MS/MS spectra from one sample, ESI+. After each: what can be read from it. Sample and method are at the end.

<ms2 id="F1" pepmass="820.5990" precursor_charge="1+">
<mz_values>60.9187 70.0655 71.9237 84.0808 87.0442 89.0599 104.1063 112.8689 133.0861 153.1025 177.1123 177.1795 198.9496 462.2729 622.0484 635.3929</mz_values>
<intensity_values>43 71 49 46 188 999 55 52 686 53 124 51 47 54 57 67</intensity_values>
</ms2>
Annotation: Tentatively CCCCCCCCCCCCOCCOCCOCCOCCOCCOCCOCCOCCOCCOCCOCCOCCOCCOCCO or a related isomer (C40H82O15, [M+NH4]+). Class: Organooxygen compounds. This scan alone may not settle the call. RT 408 s.
Possible structures for C40H82O15 [M+NH4]+ (probability): CCCCCCCCCCCCOCCOCCOCCOCCOCCOCCOCCOCCOCCOCCOCCOCCOCCOCCO (0.51) | not listed (0.49)
Peak assignments: 87.0442: C4H7O2+ | 89.0599: C4H9O2+ | 133.0861: C6H13O3+ | 177.1123: C8H17O4+

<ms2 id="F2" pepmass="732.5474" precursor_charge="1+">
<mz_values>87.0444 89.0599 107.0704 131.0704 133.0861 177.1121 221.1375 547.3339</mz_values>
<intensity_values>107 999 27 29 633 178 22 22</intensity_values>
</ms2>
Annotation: Tentatively CCCCCCCCCCCCOCCOCCOCCOCCOCCOCCOCCOCCOCCOCCOCCOCCO or a related isomer (C36H74O13, [M+NH4]+). RT 409 s.
Possible structures for C36H74O13 [M+NH4]+ (probability): CCCCCCCCCCCCOCCOCCOCCOCCOCCOCCOCCOCCOCCOCCOCCOCCO (0.52) | not listed (0.48)
Peak assignments: 87.0444: C4H7O2+ | 89.0599: C4H9O2+ | 133.0861: C6H13O3+ | 177.1121: C8H17O4+

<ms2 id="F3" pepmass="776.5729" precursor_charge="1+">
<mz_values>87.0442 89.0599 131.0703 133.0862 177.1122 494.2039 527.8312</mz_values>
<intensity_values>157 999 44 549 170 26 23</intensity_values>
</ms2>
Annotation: Ion formula probably C38H82NO14+. RT 410 s.
Possible structures for C38H78O14 [M+NH4]+ (probability): CCCCCCCCCCCCOCCOCCOCCOCCOCCOCCOCCOCCOCCOCCOCCOCCOCCO (0.42) | not listed (0.58)
Peak assignments: 87.0442: C4H7O2+ | 89.0599: C4H9O2+ | 131.0703: C6H11O3+ | 133.0862: C6H13O3+ | 177.1122: C8H17O4+

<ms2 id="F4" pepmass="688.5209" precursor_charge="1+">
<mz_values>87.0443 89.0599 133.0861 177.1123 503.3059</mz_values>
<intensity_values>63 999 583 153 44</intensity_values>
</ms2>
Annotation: C34H74NO12+; most likely C34H70O12 as [M+NH4]+. No structure assigned. RT 410 s.
Possible structures for C34H70O12 [M+NH4]+ (probability): CCCCCCCCCCCCOCCOCCOCCOCCOCCOCCOCCOCCOCCOCCOCCO (0.36) | CCCCCCCCCCC(C)OCCOCCOCCOCCOCCOCCOCCOCCOCCOCCOCCO (in silico) (0.04) | not listed (0.60)
Peak assignments: 87.0443: C4H7O2+ | 89.0599: C4H9O2+ | 133.0861: C6H13O3+ | 177.1123: C8H17O4+ | 503.3059: C22H47O12+

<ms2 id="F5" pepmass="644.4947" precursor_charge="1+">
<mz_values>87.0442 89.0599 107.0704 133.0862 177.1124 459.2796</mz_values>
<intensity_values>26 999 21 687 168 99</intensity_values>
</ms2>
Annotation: C32H70NO11+; most likely C32H66O11 as [M+NH4]+. No structure assigned. Class: Organooxygen compounds. RT 411 s.
Possible structures for C32H66O11 [M+NH4]+ (probability): CCCCCCCCCCCCOCCOCCOCCOCCOCCOCCOCCOCCOCCOCCO (0.37) | CC(C)CC(C)CC(CC(C)C)OCCOCCOCCOCCOCCOCCOCCOCCOCCOCCO (0.06) | CCCCCCCCCCC(C)OCCOCCOCCOCCOCCOCCOCCOCCOCCOCCO (in silico) (0.04) | not listed (0.53)
Peak assignments: 89.0599: C4H9O2+ | 133.0862: C6H13O3+ | 177.1124: C8H17O4+ | 459.2796: C20H43O11+

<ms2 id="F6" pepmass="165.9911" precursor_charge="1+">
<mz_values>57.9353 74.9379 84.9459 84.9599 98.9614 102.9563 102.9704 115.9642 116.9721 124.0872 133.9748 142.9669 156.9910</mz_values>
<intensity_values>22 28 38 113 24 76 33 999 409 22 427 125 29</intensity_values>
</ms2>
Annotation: Reads as inorganic or metal-containing ion. RT 412 s.

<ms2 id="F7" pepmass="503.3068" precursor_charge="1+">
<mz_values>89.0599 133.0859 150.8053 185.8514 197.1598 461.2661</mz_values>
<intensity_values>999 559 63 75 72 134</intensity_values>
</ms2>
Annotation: [M+H]+ of C22H46O12, probably undecaethylene glycol, OCCOCCOCCOCCOCCOCCOCCOCCOCCOCCOCCO. This scan alone may not settle the call. RT 412 s.
Possible structures for C22H46O12 [M+H]+ (probability): undecaethylene glycol, OCCOCCOCCOCCOCCOCCOCCOCCOCCOCCOCCO (0.90) | not listed (0.10)
Peak assignments: 89.0599: C4H9O2+ (*CCOCCO) | 133.0859: C6H13O3+ (*CCOCCOCCO)

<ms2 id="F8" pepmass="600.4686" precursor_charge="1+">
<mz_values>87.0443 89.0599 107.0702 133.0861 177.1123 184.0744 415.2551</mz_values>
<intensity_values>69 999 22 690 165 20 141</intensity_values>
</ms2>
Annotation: [M+NH4]+ of C30H62O10; probably Polidocanol, CCCCCCCCCCCCOCCOCCOCCOCCOCCOCCOCCOCCOCCO or a near isomer. RT 412 s.
Possible structures for C30H62O10 [M+NH4]+ (probability): Polidocanol, CCCCCCCCCCCCOCCOCCOCCOCCOCCOCCOCCOCCOCCO (0.86) | not listed (0.14)
Peak assignments: 87.0443: C4H7O2+ | 89.0599: C4H9O2+ | 133.0861: C6H13O3+ | 177.1123: C8H17O4+ | 415.2551: C18H39O10+

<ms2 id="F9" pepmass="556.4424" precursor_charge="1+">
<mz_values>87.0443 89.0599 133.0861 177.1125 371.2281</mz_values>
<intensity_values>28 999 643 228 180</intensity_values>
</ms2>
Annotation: [M+NH4]+ of C28H58O9; probably Octaethylene glycol monododecyl ether, CCCCCCCCCCCCOCCOCCOCCOCCOCCOCCOCCOCCO or a near isomer. Class: Organooxygen compounds. RT 413 s.
Possible structures for C28H58O9 [M+NH4]+ (probability): Octaethylene glycol monododecyl ether, CCCCCCCCCCCCOCCOCCOCCOCCOCCOCCOCCOCCO (0.75) | not listed (0.25)
Peak assignments: 89.0599: C4H9O2+ | 133.0861: C6H13O3+ | 177.1125: C8H17O4+ | 371.2281: C16H35O9+

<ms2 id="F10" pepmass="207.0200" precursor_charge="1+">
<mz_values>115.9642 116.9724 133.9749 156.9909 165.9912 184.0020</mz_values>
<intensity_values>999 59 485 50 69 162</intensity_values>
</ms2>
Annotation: Reads as inorganic or metal-containing ion. This scan alone may not settle the call. RT 413 s.

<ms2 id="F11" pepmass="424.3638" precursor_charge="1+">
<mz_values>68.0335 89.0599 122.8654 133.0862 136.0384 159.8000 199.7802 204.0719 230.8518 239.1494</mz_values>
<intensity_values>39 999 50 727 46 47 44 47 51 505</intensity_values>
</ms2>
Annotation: [M+NH4]+ of C22H46O6; probably Laureth-5, CCCCCCCCCCCCOCCOCCOCCOCCOCCO or a near isomer. RT 416 s.
Possible structures for C22H46O6 [M+NH4]+ (probability): Laureth-5, CCCCCCCCCCCCOCCOCCOCCOCCOCCO (0.47) | CCCCCCCCCCC(C)OCCOCCOCCOCCOCCO (0.17) | CCCCCCCCCC(CC)OCCOCCOCCOCCOCCO (0.09) | CCCCCCCC(CCCC)OCCOCCOCCOCCOCCO (0.04) | not listed (0.23)
Peak assignments: 239.1494: C10H23O6+

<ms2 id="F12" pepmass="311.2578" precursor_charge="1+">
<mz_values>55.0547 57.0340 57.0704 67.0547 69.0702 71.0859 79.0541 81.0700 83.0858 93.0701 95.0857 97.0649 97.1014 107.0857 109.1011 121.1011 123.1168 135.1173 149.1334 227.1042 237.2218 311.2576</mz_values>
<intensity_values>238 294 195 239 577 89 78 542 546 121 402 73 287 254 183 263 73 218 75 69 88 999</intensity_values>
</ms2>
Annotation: C19H35O3+; most likely C19H36O4 as [M+H-H2O]+. No structure assigned. RT 419 s.
Peak assignments: 55.0547: C4H7+ | 57.0340: C3H5O+ | 57.0704: C4H9+ | 67.0547: C5H7+ | 69.0702: C5H9+ | 71.0859: C5H11+ | 79.0541: C6H7+ | 81.0700: C6H9+ | 83.0858: C6H11+ | 93.0701: C7H9+ | 95.0857: C7H11+ | 97.0649: C6H9O+ | 97.1014: C7H13+ | 107.0857: C8H11+ | 109.1011: C8H13+ | 121.1011: C9H13+ | 123.1168: C9H15+ | 135.1173: C10H15+ | 149.1334: C11H17+ | 237.2218: C16H29O+ (C3H6O2 lost) | 311.2576: C19H35O3+ (precursor)

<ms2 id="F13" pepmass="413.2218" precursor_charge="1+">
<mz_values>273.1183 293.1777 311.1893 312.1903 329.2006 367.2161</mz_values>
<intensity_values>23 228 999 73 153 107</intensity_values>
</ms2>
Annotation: Precursor loses CH2O2 to 367.2161. Candidate ion formulas, none certain: C27H29N2O2+ (score 0.40, explains 76%). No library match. RT 420 s.

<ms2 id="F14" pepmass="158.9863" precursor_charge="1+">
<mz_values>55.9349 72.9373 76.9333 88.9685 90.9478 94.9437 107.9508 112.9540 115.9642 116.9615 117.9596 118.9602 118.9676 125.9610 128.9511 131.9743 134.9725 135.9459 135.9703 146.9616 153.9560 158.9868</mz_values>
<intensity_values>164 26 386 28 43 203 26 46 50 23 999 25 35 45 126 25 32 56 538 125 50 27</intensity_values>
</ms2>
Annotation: Reads as inorganic or metal-containing ion. RT 427 s.

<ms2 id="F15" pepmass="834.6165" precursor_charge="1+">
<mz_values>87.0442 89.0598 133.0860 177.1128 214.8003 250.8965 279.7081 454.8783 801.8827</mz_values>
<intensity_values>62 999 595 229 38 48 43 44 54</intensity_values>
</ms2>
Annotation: Tentatively CCCCCCCCCCCCCOCCOCCOCCOCCOCCOCCOCCOCCOCCOCCOCCOCCOCCOCCO or a related isomer (C41H84O15, [M+NH4]+). RT 428 s.
Possible structures for C41H84O15 [M+NH4]+ (probability): CCCCCCCCCCCCCOCCOCCOCCOCCOCCOCCOCCOCCOCCOCCOCCOCCOCCOCCO (0.67) | not listed (0.33)
Peak assignments: 87.0442: C4H7O2+ | 89.0598: C4H9O2+ | 133.0860: C6H13O3+ | 177.1128: C8H17O4+

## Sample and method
Organism or sample type: Mus musculus
Acquired on: Q Exactive
Study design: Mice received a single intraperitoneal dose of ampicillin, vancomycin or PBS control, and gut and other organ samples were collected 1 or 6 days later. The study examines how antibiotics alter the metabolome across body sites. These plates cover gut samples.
Extract: methanol-water (1:1)
Method: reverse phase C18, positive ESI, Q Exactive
Title: ABX 3D Mouse Plates 1-16
Tags: 3DMouse
MassIVE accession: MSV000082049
